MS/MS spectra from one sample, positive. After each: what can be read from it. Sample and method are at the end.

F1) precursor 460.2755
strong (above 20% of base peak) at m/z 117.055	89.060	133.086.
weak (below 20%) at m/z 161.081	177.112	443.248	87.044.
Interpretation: [M+NH4]+ of C19H38O11, probably COC(=O)COCCOCCOCCOCCOCCOCCOCCOCCO. Class: Carboxylic acids and derivatives. Retention time: 275 s.
Candidates for C19H38O11 [M+NH4]+, with the chance of each: COC(=O)COCCOCCOCCOCCOCCOCCOCCOCCO (74%); O=C(O)CCOCCOCCOCCOCCOCCOCCOCCOCCO (5%); not listed (21%)
Assigned peaks: 89.060 C4H9O2+ (piece *CCOCCO); 117.055 C5H9O3+; 133.086 C6H13O3+ (piece *CCOCCOCCO); 161.081 C7H13O4+; 177.112 C8H17O4+ (piece *CCOCCOCCOCCO); 443.248 C19H39O11+ (NH3 lost)

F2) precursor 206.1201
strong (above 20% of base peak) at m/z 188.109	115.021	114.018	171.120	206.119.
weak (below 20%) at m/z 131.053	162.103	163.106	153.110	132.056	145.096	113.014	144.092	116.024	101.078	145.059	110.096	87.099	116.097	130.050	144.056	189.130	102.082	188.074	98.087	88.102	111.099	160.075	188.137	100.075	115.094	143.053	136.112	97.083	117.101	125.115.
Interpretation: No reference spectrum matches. No confident formula. Precursor loses H2O to 188.109. Retention time: 278 s.

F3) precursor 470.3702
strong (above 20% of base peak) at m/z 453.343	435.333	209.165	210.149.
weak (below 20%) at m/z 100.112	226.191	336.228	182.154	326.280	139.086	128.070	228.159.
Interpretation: Tentatively O=C1CCCCC(=O)NCCCCCCNC(=O)CCCCC(=O)NCCCCCCN1 (C24H44N4O4, [M+NH4]+). Retention time: 282 s.
Candidates for C24H44N4O4 [M+NH4]+, with the chance of each: O=C1CCCCC(=O)NCCCCCCNC(=O)CCCCC(=O)NCCCCCCN1 (68%); not listed (32%)
Assigned peaks: 100.112 C6H14N+; 182.154 C11H20NO+; 209.165 C12H21N2O+; 210.149 C12H20NO2+; 226.191 C12H24N3O+; 326.280 C18H36N3O2+; 435.333 C24H43N4O3+ (H2O + NH3 lost); 453.343 C24H45N4O4+ (NH3 lost)

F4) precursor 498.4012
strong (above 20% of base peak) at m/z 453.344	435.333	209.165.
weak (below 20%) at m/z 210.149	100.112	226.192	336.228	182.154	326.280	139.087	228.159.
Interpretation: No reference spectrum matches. No confident formula. Precursor loses C2H7N to 453.344. Fragments with one fitting formula: 100.112 C6H14N+. Retention time: 282 s.

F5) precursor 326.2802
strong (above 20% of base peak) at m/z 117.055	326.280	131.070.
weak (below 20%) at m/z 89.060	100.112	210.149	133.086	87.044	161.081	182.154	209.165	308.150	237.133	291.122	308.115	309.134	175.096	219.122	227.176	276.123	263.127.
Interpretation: Ion formula C18H36N3O2+; adduct and structure open. This scan alone may not settle the call. Retention time: 282 s.

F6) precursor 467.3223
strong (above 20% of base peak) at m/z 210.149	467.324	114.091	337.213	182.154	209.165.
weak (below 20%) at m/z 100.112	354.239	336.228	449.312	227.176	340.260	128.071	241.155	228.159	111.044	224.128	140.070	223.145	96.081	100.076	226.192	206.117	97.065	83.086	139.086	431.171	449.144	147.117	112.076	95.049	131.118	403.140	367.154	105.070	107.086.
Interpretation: C24H43N4O5+; most likely C24H42N4O5 as [M+H]+. No structure assigned. Retention time: 283 s.
Assigned peaks: 96.081 C6H10N+; 100.112 C6H14N+; 111.044 C6H7O2+; 114.091 C6H12NO+; 128.071 C6H10NO2+; 140.070 C7H10NO2+; 182.154 C11H20NO+; 209.165 C12H21N2O+; 210.149 C12H20NO2+; 223.145 C12H19N2O2+; 224.128 C12H18NO3+; 227.176 C12H23N2O2+; 228.159 C12H22NO3+; 241.155 C12H21N2O3+; 336.228 C18H30N3O3+; 337.213 C18H29N2O4+; 340.260 C18H34N3O3+; 354.239 C18H32N3O4+; 449.312 C24H41N4O4+ (H2O lost); 467.324 C24H43N4O5+ precursor

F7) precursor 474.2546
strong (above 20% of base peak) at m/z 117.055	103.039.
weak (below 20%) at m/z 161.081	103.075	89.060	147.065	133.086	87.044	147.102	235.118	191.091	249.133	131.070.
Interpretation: [M+NH4]+ of C19H36O12, probably COC(=O)COCCOCCOCCOCCOCCOCCOCCOCC(=O)O. Retention time: 284 s.
Candidates for C19H36O12 [M+NH4]+, with the chance of each: COC(=O)COCCOCCOCCOCCOCCOCCOCCOCC(=O)O (72%); not listed (28%)
Assigned peaks: 87.044 C4H7O2+; 89.060 C4H9O2+; 103.039 C4H7O3+; 103.075 C5H11O2+; 117.055 C5H9O3+ (piece *CCOCC(=O)OC); 133.086 C6H13O3+; 147.065 C6H11O4+; 161.081 C7H13O4+ (piece *CCOCCOCC(=O)OC)

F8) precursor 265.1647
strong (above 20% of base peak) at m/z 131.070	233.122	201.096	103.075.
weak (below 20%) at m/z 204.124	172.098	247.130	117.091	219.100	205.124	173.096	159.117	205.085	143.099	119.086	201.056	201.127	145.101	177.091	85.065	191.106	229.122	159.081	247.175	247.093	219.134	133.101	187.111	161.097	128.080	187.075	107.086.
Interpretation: Best ion formula, uncertain: C12H25O6+. This scan alone may not settle the call. Retention time: 284 s.

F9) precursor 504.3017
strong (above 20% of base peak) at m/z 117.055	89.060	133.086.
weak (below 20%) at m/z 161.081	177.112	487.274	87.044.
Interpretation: [M+NH4]+ of C21H42O12, probably COC(=O)COCCOCCOCCOCCOCCOCCOCCOCCOCCO. Class: Carboxylic acids and derivatives. Retention time: 288 s.
Candidates for C21H42O12 [M+NH4]+, with the chance of each: COC(=O)COCCOCCOCCOCCOCCOCCOCCOCCOCCO (79%); not listed (21%)
Assigned peaks: 89.060 C4H9O2+ (piece *CCOCCO); 117.055 C5H9O3+; 133.086 C6H13O3+ (piece *CCOCCOCCO); 161.081 C7H13O4+; 177.112 C8H17O4+ (piece *CCOCCOCCOCCO)

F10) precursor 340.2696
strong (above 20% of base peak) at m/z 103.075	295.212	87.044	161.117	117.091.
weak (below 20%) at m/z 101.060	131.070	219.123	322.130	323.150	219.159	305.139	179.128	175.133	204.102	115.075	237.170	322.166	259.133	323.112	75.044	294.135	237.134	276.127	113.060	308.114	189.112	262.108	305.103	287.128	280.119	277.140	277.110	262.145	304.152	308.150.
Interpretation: Best ion formula, uncertain: C16H38NO6+. Retention time: 289 s.
Assigned peaks: 75.044 C3H7O2+; 87.044 C4H7O2+; 101.060 C5H9O2+; 103.075 C5H11O2+; 113.060 C6H9O2+; 115.075 C6H11O2+; 117.091 C6H13O2+; 131.070 C6H11O3+; 161.117 C8H17O3+; 175.133 C9H19O3+; 179.128 C8H19O4+; 237.170 C11H25O5+; 295.212 C14H31O6+ (C2H7N lost)

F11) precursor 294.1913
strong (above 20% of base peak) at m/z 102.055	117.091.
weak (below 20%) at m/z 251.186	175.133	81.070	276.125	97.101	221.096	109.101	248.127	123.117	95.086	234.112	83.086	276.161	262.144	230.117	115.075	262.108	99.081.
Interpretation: Best ion formula, uncertain: C13H28NO6+. The call may need more than this one scan. Retention time: 291 s.
Assigned peaks: 81.070 C6H9+; 97.101 C7H13+; 117.091 C6H13O2+; 175.133 C9H19O3+; 251.186 C12H27O5+ (HNCO lost)

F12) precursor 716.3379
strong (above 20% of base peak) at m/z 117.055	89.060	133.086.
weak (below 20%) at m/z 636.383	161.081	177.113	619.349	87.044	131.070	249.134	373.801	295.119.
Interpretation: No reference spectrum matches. No confident formula. Fragments with one fitting formula: 161.081 C7H13O4+, 133.086 C6H13O3+, 117.055 C5H9O3+, 89.060 C4H9O2+, 87.044 C4H7O2+. Commonly read as 133.086 (polyethylene glycol unit), 89.060 (polyethylene glycol unit), though other structures fit. Retention time: 292 s.

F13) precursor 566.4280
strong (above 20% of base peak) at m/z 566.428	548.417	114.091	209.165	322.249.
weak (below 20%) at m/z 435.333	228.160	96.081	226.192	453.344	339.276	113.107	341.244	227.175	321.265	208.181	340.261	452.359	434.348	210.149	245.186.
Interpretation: Tentatively O=C1CCCCCNC(=O)CCCCCNC(=O)CCCCCNC(=O)CCCCCNC(=O)CCCCCN1 (C30H55N5O5, [M+H]+). Retention time: 293 s.
Candidates for C30H55N5O5 [M+H]+, with the chance of each: O=C1CCCCCNC(=O)CCCCCNC(=O)CCCCCNC(=O)CCCCCNC(=O)CCCCCN1 (58%); not listed (42%)
Assigned peaks: 96.081 C6H10N+; 113.107 C6H13N2+; 114.091 C6H12NO+; 208.181 C12H22N3+; 209.165 C12H21N2O+; 226.192 C12H24N3O+; 227.175 C12H23N2O2+; 228.160 C12H22NO3+; 321.265 C18H33N4O+; 322.249 C18H32N3O2+; 339.276 C18H35N4O2+; 340.261 C18H34N3O3+; 341.244 C18H33N2O4+; 435.333 C24H43N4O3+; 452.359 C24H46N5O3+; 453.344 C24H45N4O4+; 548.417 C30H54N5O4+ (H2O lost); 566.428 C30H56N5O5+ precursor

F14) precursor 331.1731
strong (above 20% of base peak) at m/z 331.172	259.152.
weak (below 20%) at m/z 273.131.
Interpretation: Best ion formula, uncertain: C14H28NaO7+. Retention time: 294 s.
Assigned peaks: 259.152 C11H24NaO5+ (C3H4O2 lost); 331.172 C14H28NaO7+ precursor

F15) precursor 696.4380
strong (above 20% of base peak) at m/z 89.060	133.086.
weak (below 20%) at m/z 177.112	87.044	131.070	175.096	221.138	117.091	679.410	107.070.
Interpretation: [M+NH4]+ of C30H62O16, probably HO-PEG15-OH, OCCOCCOCCOCCOCCOCCOCCOCCOCCOCCOCCOCCOCCOCCOCCO. Retention time: 294 s.
Candidates for C30H62O16 [M+NH4]+, with the chance of each: HO-PEG15-OH, OCCOCCOCCOCCOCCOCCOCCOCCOCCOCCOCCOCCOCCOCCOCCO (89%); not listed (11%)
Assigned peaks: 87.044 C4H7O2+; 89.060 C4H9O2+ (piece *CCOCCO); 131.070 C6H11O3+; 133.086 C6H13O3+ (piece *CCOCCOCCO); 177.112 C8H17O4+ (piece *CCOCCOCCOCCO)

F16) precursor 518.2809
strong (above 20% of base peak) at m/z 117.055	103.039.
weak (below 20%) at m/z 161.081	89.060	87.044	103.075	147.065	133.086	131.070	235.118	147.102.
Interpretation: Tentatively COC(=O)COCCOCCOCCOCCOCCOCCOCCOCCOCC(=O)O (C21H40O13, [M+NH4]+). Class: Carboxylic acids and derivatives. Retention time: 295 s.
Candidates for C21H40O13 [M+NH4]+, with the chance of each: COC(=O)COCCOCCOCCOCCOCCOCCOCCOCCOCC(=O)O (67%); not listed (33%)
Assigned peaks: 87.044 C4H7O2+; 89.060 C4H9O2+; 103.039 C4H7O3+; 103.075 C5H11O2+; 117.055 C5H9O3+; 133.086 C6H13O3+; 147.065 C6H11O4+; 161.081 C7H13O4+

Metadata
Source given for the study: environmental samples
Acquired on: Q Exactive
Sample metadata: setting: dark incubation experiment; extract: PPL solid-phase extraction, methanol eluate; material: seawater dissolved organic matter extract
Dataset: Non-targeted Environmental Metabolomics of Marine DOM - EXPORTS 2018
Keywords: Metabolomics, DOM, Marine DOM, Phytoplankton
